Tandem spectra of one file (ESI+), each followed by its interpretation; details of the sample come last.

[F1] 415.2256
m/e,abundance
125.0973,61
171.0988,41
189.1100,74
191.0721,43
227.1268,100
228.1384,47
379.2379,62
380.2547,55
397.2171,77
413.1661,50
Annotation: Tentative composition C21H35O8+. May be an in-source fragment. RT = 4.5 min

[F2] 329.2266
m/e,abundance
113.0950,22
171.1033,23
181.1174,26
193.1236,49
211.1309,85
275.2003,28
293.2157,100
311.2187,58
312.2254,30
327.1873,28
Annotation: Tentative composition C18H33O5+. This ion alone may not settle the call. Much of the strong signal is not assigned to this ion. RT = 4.5 min

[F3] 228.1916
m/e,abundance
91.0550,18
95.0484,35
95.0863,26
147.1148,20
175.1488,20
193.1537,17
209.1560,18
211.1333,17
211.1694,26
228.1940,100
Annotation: The ion is C13H26NO2+. This scan alone may not settle the call. RT = 4.5 min

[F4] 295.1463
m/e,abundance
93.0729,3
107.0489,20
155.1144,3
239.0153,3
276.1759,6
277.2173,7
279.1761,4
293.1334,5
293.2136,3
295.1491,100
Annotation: Tentative composition C14H24NaO5+. This ion alone may not settle the call. RT = 4.5 min

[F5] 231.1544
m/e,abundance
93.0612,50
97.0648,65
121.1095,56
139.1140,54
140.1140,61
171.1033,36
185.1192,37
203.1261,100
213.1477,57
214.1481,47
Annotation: Mass differences fit C2H4 to 203.1261. No confident formula. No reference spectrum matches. RT = 4.8 min

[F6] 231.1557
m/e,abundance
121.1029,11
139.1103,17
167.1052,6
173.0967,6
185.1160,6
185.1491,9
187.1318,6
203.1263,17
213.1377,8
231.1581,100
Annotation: Mass differences fit C2H4 to 203.1263, C2H6O to 185.1160. No confident formula. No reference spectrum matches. RT = 4.8 min

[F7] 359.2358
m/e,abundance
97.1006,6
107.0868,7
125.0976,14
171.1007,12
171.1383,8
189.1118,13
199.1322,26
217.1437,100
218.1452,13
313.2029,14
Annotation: Small ions: 125.0976 C8H13O+, 107.0868 C8H11+, 97.1006 C7H13+. No confident formula. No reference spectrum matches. RT = 5.8 min

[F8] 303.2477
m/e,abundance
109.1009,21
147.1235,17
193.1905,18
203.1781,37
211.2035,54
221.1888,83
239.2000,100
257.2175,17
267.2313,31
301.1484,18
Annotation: Tentative composition C17H35O4+. This scan alone may not settle the call. Estimated probability 0.86. RT = 5.9 min.
Peak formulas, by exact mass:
  109.1009: C8H13+ (loss of C9H22O4)
  203.1781: C15H23+ (loss of C2H12O4)
  221.1888: C15H25O+ (loss of C2H10O3)
  239.2000: C15H27O2+ (loss of C2H8O2)
  267.2313: C17H31O2+ (loss of 2 H2O)

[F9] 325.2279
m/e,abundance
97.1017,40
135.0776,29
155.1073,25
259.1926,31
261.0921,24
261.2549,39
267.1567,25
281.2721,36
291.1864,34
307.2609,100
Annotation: Small ions: 97.1017 C7H13+. No confident formula. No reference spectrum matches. RT = 5.9 min

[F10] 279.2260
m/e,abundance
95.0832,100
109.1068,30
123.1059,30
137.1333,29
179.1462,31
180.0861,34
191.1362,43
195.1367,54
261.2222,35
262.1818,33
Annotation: No confident formula. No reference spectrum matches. RT = 5.9 min

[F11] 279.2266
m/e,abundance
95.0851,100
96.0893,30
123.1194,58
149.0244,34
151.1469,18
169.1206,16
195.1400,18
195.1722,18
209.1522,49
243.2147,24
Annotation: No confident formula. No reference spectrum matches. RT = 5.9 min

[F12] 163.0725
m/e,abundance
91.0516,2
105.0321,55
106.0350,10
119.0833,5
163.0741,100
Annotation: C10H11O2+; most likely C10H10O2 as [M+H]+. No structure assigned. This scan alone may not settle the call. Estimated probability 0.73. RT = 6.1 min.
Structure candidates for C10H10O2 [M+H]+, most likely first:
  Benzoylacetone, CC(=O)CC(=O)c1ccccc1 25%
  1-(7-methoxycyclohepta-1,3,4,6-tetraen-1-yl)ethanone, COC1=CC=C=CC=C1C(C)=O 13%
  Allyl benzoate, C=CCOC(=O)c1ccccc1 11%
  other 51%
Peak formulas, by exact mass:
  105.0321: C7H5O+ (loss of C3H6O)
  163.0741: precursor

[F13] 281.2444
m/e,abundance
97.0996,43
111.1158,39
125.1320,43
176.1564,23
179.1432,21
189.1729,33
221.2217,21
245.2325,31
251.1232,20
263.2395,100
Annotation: Tentatively the lipid FA 18:2 (C18H32O2, [M+H]+). Much of the strong signal is not assigned to this ion. RT = 6.2 min

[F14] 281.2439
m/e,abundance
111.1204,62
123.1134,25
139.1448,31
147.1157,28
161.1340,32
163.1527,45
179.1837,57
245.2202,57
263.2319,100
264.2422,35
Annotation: Tentative composition C18H33O2+. This scan alone may not settle the call. Much of the strong signal is not assigned to this ion. RT = 6.2 min

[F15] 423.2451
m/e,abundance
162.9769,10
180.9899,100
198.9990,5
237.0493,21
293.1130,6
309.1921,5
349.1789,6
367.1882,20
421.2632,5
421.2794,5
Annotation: Likely dibutyl 2-dibutoxyphosphorylbutanedioate, CCCCOC(=O)CC(C(=O)OCCCC)P(=O)(OCCCC)OCCCC (C20H39O7P, [M+H]+). Estimated probability 0.71. RT = 6.7 min.
Structure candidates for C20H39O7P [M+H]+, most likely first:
  dibutyl 2-dibutoxyphosphorylbutanedioate, CCCCOC(=O)CC(C(=O)OCCCC)P(=O)(OCCCC)OCCCC 71%
  other 29%
Peak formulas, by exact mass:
  180.9899: C4H6O6P+
  198.9990: C4H8O7P+
  293.1130: C12H22O6P+ (loss of C8H18O)
  349.1789: C16H30O6P+ (loss of C4H10O)
  367.1882: C16H32O7P+ (loss of C4H8)

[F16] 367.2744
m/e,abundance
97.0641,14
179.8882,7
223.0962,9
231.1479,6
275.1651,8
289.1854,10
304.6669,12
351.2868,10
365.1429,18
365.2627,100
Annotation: Formula candidates: C24H35N2O+ (score 0.09, explains 43%). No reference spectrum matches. RT = 6.7 min

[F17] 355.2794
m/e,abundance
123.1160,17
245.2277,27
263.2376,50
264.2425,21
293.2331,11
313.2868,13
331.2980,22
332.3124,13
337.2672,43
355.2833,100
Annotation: Probably MG 18:2, C21H38O4, as [M+H]+. RT = 6.9 min

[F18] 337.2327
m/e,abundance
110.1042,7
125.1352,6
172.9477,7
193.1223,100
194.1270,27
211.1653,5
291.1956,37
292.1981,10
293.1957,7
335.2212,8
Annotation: Mass differences fit C2H6O to 291.1956. No confident formula. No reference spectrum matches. RT = 6.9 min

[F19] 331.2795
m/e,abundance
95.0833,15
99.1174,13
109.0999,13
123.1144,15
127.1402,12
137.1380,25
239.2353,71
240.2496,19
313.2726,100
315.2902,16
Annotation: Tentatively the lipid MG 16:0 (C19H38O4, [M+H]+). Estimated probability 0.58. RT = 7.2 min.
Peak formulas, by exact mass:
  99.1174: C7H15+
  109.0999: C8H13+
  239.2353: C16H31O+ (loss of C3H8O3)
  313.2726: C19H37O3+ (loss of H2O)

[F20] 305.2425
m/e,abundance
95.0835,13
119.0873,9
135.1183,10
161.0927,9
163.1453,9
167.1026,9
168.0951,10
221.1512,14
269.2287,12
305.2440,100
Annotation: The ion is C18H34NaO2+. This ion alone may not settle the call. RT = 7.2 min

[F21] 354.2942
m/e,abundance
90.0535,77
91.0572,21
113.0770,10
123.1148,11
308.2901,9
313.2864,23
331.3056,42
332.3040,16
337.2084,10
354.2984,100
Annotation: Mass differences fit CH2O2 to 308.2901. Small ions: 90.0535 C3H8NO2+. No confident formula. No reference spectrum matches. RT = 7.2 min

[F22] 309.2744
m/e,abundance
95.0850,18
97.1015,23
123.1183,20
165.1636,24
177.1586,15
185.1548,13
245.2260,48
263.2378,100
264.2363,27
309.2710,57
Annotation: Small ions: 97.1015 C7H13+. Formula candidates: C20H37O2+ (score 0.32, explains 54%). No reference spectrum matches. RT = 7.3 min

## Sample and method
Organism: Mus musculus
Instrument: maXis
Preparation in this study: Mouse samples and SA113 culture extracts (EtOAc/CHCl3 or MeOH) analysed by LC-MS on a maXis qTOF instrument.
Group: G2
Project: Staphylococcus aureus SA113 - Mice atopic dermatitis experiments
Repository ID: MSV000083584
